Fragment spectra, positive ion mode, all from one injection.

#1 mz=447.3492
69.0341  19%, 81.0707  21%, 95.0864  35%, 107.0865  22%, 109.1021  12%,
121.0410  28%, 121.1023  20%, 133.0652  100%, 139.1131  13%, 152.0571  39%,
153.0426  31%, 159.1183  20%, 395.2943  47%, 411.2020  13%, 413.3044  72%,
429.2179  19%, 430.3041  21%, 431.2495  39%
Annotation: Best ion formula, uncertain: C28H47O4+. This scan alone may not settle the call. Estimated probability 0.71. Retention time: 4.5 min.

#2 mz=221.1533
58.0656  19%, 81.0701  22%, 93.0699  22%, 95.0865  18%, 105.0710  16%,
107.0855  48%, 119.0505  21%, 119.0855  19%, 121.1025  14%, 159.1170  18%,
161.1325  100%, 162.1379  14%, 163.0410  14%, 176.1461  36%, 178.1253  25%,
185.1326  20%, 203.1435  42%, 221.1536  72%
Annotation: Precursor loses H2O to 203.1435, 2 H2O to 185.1326, C2H4O2 to 161.1325. Fragments: 203.1435 C14H19O+, 161.1325 C12H17+, 107.0855 C8H11+. Likely formula C14H20O2 ([M+H]+, ion C14H21O2+). Estimated probability 0.71. Retention time: 4.5 min.

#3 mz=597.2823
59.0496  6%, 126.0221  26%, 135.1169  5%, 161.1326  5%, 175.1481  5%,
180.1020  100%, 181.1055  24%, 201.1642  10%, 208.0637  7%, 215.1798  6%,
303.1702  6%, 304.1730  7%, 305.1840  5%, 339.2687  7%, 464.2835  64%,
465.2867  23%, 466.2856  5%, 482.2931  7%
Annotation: Small ions: 161.1326 C12H17+, 59.0496 C3H7O+. Formula: undetermined. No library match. Retention time: 4.6 min.

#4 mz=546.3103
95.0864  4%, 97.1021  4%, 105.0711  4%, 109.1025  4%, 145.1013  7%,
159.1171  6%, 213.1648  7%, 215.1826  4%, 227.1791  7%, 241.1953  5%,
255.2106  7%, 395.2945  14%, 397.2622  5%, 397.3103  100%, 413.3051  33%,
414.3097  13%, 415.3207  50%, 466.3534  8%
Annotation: Best ion formula, uncertain: C27H48NO8S+. This scan alone may not settle the call. Retention time: 4.6 min.

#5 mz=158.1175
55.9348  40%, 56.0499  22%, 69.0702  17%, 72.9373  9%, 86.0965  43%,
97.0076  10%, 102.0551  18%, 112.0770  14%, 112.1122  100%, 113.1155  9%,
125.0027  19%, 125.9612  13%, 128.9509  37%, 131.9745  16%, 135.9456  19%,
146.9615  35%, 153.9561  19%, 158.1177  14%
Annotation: Precursor loses CH2O2 to 112.1122, C4H8 to 102.0551. Fragments: 112.1122 C7H14N+, 102.0551 C4H8NO2+, 86.0965 C5H12N+, 56.0499 C3H6N+. Likely formula C8H15NO2 ([M+H]+, ion C8H16NO2+). Retention time: 4.6 min.

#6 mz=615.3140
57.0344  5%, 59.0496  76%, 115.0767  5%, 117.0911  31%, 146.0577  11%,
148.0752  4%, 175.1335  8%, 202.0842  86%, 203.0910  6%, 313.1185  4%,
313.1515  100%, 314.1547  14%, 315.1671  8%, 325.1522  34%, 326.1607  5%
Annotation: Main product ions: 202.0842 C10H13NNaO2+, 117.0911 C6H13O2+, 59.0496 C3H7O+. Tentatively Urobilinogen, CCC1=C(C)C(Cc2[nH]c(Cc3[nH]c(CC4NC(=O)C(C)=C4CC)c(C)c3CCC(=O)O)c(CCC(=O)O)c2C)NC1=O (C33H44N4O6, [M+Na]+). Likely class: Tetrapyrroles and derivatives. Estimated probability 0.52. Retention time: 4.6 min.
Structure candidates for C33H44N4O6 [M+Na]+, most likely first: Urobilinogen, CCC1=C(C)C(Cc2[nH]c(Cc3[nH]c(CC4NC(=O)C(C)=C4CC)c(C)c3CCC(=O)O)c(CCC(=O)O)c2C)NC1=O (52%) | CCC1=C(C)C(Cc2[nH]c(Cc3[nH]c(CC4NC(=O)C(CC)=C4C)c(C)c3CCC(=O)O)c(CCC(=O)O)c2C)NC1=O (16%) | none of these (32%)

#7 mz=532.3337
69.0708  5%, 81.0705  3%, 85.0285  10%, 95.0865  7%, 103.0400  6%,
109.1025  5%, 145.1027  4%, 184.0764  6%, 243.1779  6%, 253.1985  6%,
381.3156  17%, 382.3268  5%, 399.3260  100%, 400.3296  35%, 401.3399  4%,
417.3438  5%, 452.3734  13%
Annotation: Small ions: 85.0285 C4H5O2+, 69.0708 C5H9+. Formula: undetermined. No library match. Retention time: 4.6 min.

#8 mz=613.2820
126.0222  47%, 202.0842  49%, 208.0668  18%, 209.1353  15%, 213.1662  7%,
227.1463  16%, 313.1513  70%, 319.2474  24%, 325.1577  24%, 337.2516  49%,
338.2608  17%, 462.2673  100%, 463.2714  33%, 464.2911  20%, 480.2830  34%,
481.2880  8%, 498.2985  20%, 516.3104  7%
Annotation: Assigned ions: 462.2673 C22H40NO9+, 313.1513 C13H29O4S2+. [M+NH4]+ of C26H45NO10S2; a weak lead is 3-Sulfocholyltaurine, CC(CCC(=O)NCCS(=O)(=O)O)C1CCC2C3C(O)CC4CC(OS(=O)(=O)O)CCC4(C)C3CC(O)C12C or something close to it. Likely class: Steroids and steroid derivatives. Estimated probability 0.51. Retention time: 4.6 min.
Structure candidates for C26H45NO10S2 [M+NH4]+, most likely first: 3-Sulfocholyltaurine, CC(CCC(=O)NCCS(=O)(=O)O)C1CCC2C3C(O)CC4CC(OS(=O)(=O)O)CCC4(C)C3CC(O)C12C (16%) | CC(CCC(=O)NCCS(=O)(=O)O)C1CCC2C3C(OS(=O)(=O)O)CC4CC(O)CCC4(C)C3CC(O)C12C (4%) | none of these (80%)

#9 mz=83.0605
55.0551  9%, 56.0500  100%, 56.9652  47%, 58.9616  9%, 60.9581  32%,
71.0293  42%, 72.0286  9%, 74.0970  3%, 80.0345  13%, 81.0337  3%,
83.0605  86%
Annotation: Precursor loses HCN to 56.0500. Ion formula C4H7N2+; adduct and structure open. This scan alone may not settle the call. Retention time: 4.6 min.

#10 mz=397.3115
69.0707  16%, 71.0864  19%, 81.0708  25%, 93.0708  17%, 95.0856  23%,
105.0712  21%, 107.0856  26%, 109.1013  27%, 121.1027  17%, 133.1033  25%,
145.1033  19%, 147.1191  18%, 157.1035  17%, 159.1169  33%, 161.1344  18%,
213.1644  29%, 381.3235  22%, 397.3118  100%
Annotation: Ion formula C27H41O2+; adduct and structure open. This scan alone may not settle the call. Retention time: 4.6 min.

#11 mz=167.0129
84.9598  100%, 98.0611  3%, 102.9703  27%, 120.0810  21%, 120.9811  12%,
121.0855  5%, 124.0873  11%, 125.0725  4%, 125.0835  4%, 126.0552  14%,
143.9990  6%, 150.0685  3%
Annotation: Likely calcium adduct ion: CaC5H7N2O2+. This scan alone may not settle the call. Estimated probability 0.84. Retention time: 4.6 min.

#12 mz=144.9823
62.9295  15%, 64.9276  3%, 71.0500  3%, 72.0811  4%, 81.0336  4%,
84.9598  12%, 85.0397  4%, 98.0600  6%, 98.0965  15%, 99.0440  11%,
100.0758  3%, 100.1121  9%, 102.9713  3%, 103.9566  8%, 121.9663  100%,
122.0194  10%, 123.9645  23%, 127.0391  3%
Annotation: Likely inorganic or metal-containing ion. Estimated probability 0.80. Retention time: 4.6 min.

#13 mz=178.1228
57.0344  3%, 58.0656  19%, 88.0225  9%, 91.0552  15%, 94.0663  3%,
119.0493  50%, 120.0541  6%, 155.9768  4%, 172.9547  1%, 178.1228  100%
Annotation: Precursor loses C3H9N to 119.0493. Ion formula C11H16NO+; adduct and structure open. This scan alone may not settle the call. Estimated probability 0.98. Retention time: 4.6 min.
Structure candidates for C11H16NO [M]+, most likely first: trimethyl(phenacyl)azanium, C[N+](C)(C)CC(=O)c1ccccc1 (20%) | (3-formylphenyl)methyl-trimethylazanium, C[N+](C)(C)Cc1cccc(C=O)c1 (16%) | (2-formylphenyl)methyl-trimethylazanium, C[N+](C)(C)Cc1ccccc1C=O (15%) | (4-formylphenyl)methyl-trimethylazanium, C[N+](C)(C)Cc1ccc(C=O)cc1 (3%) | none of these (46%)

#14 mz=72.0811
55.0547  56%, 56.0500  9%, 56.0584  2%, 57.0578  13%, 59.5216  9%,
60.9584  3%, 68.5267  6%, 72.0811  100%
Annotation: Precursor loses NH3 to 55.0547. Likely formula C4H9N ([M+H]+, ion C4H10N+). Estimated probability 0.86. Retention time: 4.7 min.

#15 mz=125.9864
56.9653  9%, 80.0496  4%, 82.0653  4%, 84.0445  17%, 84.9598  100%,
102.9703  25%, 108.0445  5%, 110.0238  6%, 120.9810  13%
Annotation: Likely calcium adduct ion: CaC3H4NO2+. Estimated probability 0.65. Retention time: 4.7 min.

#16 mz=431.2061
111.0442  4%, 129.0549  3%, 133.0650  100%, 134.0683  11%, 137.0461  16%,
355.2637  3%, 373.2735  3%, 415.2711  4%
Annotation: Main product ions: 133.0650 C9H9O+, 111.0442 C6H7O2+. Likely formula C24H30O7 ([M+H]+, ion C24H31O7+). Likely class: Benzene and substituted derivatives. Estimated probability 0.89. Retention time: 4.7 min.

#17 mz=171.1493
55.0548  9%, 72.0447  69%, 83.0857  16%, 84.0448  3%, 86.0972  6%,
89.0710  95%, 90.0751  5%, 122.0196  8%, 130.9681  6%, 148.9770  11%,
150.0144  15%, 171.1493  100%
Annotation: Assigned ions: 89.0710 C3H9N2O+, 72.0447 C3H6NO+. Tentatively 3-Cyclohexyl-1,1-dimethylurea, CN(C)C(=O)NC1CCCCC1 (C9H18N2O, [M+H]+). Likely class: Organic carbonic acids and derivatives. Estimated probability 0.63. Retention time: 4.7 min.
Structure candidates for C9H18N2O [M+H]+, most likely first: 3-Cyclohexyl-1,1-dimethylurea, CN(C)C(=O)NC1CCCCC1 (63%) | none of these (37%)

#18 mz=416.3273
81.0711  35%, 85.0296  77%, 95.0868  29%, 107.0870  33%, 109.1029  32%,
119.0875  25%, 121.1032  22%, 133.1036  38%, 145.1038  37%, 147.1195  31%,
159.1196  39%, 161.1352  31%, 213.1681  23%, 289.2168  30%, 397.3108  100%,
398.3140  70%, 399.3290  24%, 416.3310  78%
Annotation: Formula: undetermined. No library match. Retention time: 4.7 min.

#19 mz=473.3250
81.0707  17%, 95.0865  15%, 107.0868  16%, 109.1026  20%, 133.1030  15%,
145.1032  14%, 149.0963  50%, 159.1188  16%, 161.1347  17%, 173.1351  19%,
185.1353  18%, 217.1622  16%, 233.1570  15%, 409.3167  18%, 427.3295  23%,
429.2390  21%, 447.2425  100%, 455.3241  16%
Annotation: Ion formula C29H45O5+; adduct and structure open. This scan alone may not settle the call. Some main peaks are unassigned, so the spectrum may be mixed. Retention time: 4.7 min.

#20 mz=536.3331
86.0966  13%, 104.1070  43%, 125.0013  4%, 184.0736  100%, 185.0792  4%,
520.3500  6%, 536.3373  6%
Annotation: Main product ions: 184.0736 C5H15NO4P+, 104.1070 C5H14NO+, 86.0966 C5H12N+. Tentatively the lipid LPC 18:2;O (C26H50NO8P, [M+H]+). Estimated probability 0.94. Retention time: 4.7 min.

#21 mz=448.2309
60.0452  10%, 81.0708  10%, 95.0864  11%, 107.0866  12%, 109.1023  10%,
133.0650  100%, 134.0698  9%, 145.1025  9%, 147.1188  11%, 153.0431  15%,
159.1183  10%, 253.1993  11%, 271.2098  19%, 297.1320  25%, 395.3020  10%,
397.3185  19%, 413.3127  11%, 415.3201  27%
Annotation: Small ions: 95.0864 C7H11+, 81.0708 C6H9+, 60.0452 C2H6NO+. Formula: undetermined. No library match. Retention time: 4.7 min.

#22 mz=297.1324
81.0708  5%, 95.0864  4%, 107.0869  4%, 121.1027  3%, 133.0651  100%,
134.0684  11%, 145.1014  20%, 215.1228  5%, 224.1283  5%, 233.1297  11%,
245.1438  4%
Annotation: Likely formula C15H20O6 ([M+H]+, ion C15H21O6+). This scan alone may not settle the call. Estimated probability 0.70. Retention time: 4.7 min.

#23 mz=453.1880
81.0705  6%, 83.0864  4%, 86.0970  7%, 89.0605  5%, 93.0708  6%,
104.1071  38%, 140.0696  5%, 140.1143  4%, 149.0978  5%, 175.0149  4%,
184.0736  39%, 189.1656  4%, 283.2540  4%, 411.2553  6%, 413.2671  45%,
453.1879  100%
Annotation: Small ions: 104.1071 C5H14NO+, 93.0708 C7H9+, 89.0605 C4H9O2+, 86.0970 C5H12N+, 81.0705 C6H9+. Commonly read as 104.1071 (choline), though other structures fit. Formula: undetermined. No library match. Retention time: 4.7 min.

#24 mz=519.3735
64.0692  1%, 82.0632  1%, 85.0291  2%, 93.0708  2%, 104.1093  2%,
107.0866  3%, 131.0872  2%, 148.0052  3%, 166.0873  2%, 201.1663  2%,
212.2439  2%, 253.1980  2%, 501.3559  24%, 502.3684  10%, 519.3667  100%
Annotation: Small ions: 93.0708 C7H9+, 85.0291 C4H5O2+. Formula: undetermined. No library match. Retention time: 4.7 min.

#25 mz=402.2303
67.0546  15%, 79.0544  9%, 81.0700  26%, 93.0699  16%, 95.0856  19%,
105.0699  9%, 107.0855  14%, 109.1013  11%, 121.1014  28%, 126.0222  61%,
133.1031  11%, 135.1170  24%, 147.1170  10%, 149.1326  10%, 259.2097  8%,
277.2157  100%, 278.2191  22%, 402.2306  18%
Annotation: Fragment formulas: 277.2157 C18H29O2+, 135.1170 C10H15+, 126.0222 C2H8NO3S+, 121.1014 C9H13+, 95.0856 C7H11+, 81.0700 C6H9+. Tentatively the lipid FA 18:3;O amide of taurine (C20H35NO5S, [M+H]+). Estimated probability 0.62. Retention time: 4.7 min.

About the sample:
Source: Mus musculus
Instrument: Q-Exactive
Preparation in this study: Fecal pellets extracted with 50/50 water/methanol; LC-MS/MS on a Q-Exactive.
Setting: On counter
Material: feces
Cage: 4
Dose: 8 weeks
Medium: high-fat diet
Treatment: room air control
Genotype: LDLR knockout
Extract: 50/50 water/methanol
Latitude and longitude as deposited: 32.84 N, 117.26 W
Time: collection 14
Data set: Mouse Fecal Metabolites
Tags: Mouse, Fecal, Feces
